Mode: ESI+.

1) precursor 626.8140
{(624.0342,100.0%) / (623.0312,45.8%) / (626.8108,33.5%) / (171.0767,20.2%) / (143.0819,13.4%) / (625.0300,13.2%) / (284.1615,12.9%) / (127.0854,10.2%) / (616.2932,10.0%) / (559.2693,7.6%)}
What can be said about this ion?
Fragments with one fitting formula: 171.0767 C7H11N2O3+, 143.0819 C6H11N2O2+. Elutes at 3.0 min.

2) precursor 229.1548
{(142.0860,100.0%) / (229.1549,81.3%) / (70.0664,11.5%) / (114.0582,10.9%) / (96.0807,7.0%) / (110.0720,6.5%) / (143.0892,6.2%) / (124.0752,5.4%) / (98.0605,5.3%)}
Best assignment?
Ion formula C11H21N2O3+; adduct and structure open. This scan alone may not settle the call. Estimated probability 0.97. Elutes at 0.4 min.
Peak formulas, by exact mass: m/z 229.1549 C11H21N2O3+ precursor; m/z 142.0860 C7H12NO2+ (C4H9NO lost); m/z 124.0752 C7H10NO+; m/z 98.0605 C5H8NO+; m/z 96.0807 C6H10N+
Ranked candidates: Tmap, CC(C(=O)N1CCCC1C(=O)[O-])[N+](C)(C)C as [M]+, p=30%; C[N+](C)(C)CCC(=O)N1CCCC1C(=O)O as [M]+ (in silico), p=3%; something else, p=67%

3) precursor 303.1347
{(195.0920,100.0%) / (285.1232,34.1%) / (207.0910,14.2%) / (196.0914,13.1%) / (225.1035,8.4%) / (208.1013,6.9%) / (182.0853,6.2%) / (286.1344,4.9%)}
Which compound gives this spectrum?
Tentatively Aspergillspin B, OCC(O)C(O)CC(O)c1nccc2c1[nH]c1ccccc12 (C16H18N2O4, [M+H]+). Class: Harmala alkaloids. Estimated probability 0.62. Elutes at 2.5 min.
Peak formulas, by exact mass: m/z 285.1232 C16H17N2O3+ (H2O lost); m/z 225.1035 C14H13N2O+ (C2H6O3 lost); m/z 207.0910 C14H11N2+ (C2H8O4 lost); m/z 195.0920 C13H11N2+
Ranked candidates for C16H18N2O4 [M+H]+: Aspergillspin B, OCC(O)C(O)CC(O)c1nccc2c1[nH]c1ccccc12, p=62%; something else, p=38%

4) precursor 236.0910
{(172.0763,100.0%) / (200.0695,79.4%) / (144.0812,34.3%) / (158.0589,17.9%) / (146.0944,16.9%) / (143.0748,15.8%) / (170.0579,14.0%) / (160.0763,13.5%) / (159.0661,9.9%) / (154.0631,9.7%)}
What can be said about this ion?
Tentative composition C12H14NO4+. This spectrum alone may not be enough to confirm it. Estimated probability 0.59. Elutes at 0.5 min.
Peak formulas, by exact mass: m/z 172.0763 C11H10NO+ (CH2O2 + H2O lost); m/z 170.0579 C8H10O4+•; m/z 160.0763 C10H10NO+ (C2H4O3 lost); m/z 159.0661 C7H11O4+ (C5H3N lost); m/z 144.0812 C10H10N+ (C2H4O4 lost)

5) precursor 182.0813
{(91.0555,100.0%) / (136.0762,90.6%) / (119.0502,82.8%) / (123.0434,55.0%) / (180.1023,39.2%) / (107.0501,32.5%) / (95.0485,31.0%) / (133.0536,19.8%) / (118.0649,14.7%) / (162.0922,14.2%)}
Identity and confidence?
Ion formula C9H12NO3+; adduct and structure open. This ion alone may not settle the call. Estimated probability 0.97. Elutes at 0.4 min.
Peak formulas, by exact mass: m/z 136.0762 C8H10NO+ (CH2O2 lost); m/z 123.0434 C7H7O2+ (C2H5NO lost); m/z 119.0502 C8H7O+ (CH5NO2 lost); m/z 118.0649 C8H8N+ (CH2O2 + H2O lost); m/z 107.0501 C7H7O+ (C2H5NO2 lost); m/z 95.0485 C6H7O+ (C3H5NO2 lost)

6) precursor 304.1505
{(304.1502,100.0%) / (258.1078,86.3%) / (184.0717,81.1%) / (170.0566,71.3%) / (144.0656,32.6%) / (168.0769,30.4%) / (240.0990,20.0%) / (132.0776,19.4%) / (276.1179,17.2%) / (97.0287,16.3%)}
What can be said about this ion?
Mass differences fit C2H6O to 258.1078. Fragments with one fitting formula: 168.0769 C7H10N3O2+, 144.0656 C6H10NO3+, 97.0287 C5H5O2+. Elutes at 0.4 min.

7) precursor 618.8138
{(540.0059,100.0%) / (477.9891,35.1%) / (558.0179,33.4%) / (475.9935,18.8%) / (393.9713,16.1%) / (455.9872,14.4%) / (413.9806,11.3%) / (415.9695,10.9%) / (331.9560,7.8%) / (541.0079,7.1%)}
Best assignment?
Likely inorganic or metal-containing ion. Estimated probability 0.80. Elutes at 3.1 min.

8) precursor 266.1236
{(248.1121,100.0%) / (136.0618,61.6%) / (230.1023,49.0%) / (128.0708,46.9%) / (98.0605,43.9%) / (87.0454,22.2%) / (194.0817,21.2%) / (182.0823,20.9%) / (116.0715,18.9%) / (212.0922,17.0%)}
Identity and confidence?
Likely formula C10H19NO7 ([M+H]+, ion C10H20NO7+). Estimated probability 0.86. Elutes at 0.3 min.
Peak formulas, by exact mass: m/z 248.1121 C10H18NO6+ (H2O lost); m/z 230.1023 C10H16NO5+ (2 H2O lost); m/z 212.0922 C10H14NO4+ (3 H2O lost); m/z 194.0817 C10H12NO3+ (H8O4 lost); m/z 182.0823 C9H12NO3+ (CH8O4 lost); m/z 128.0708 C6H10NO2+; m/z 116.0715 C5H10NO2+; m/z 98.0605 C5H8NO+
Ranked candidates for C10H19NO7 [M+H]+: 1-[(3-carboxypropyl)amino]-1-deoxy-fructofuranose, O=C(O)CCCNCC1(O)OC(CO)C(O)C1O, p=19%; O=C(O)CCCNCC1(O)OCC(O)C(O)C1O, p=7%; O=CC(NCCCC(=O)O)C(O)C(O)C(O)CO (in silico), p=4%; O=C(O)CCCNC1C(O)OC(CO)C(O)C1O, p=4%; something else, p=66%

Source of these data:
Source given for the study: food metagenome
Instrument: maXis
Preparation in this study: Ethanol extraction of food samples; C18 reversed-phase UHPLC, Bruker maXis Impact QTOF, positive-mode data-dependent LC-MS/MS.
Food description: duck
Material: Duck_cooked_NS_as_to_skin_eaten
Extract: ethanol
Method: C18 RP-UHPLC, positive mode LC-MS/MS, Bruker maXis Impact
Data set: GFOP - Food - Plate22 grain complex
MassIVE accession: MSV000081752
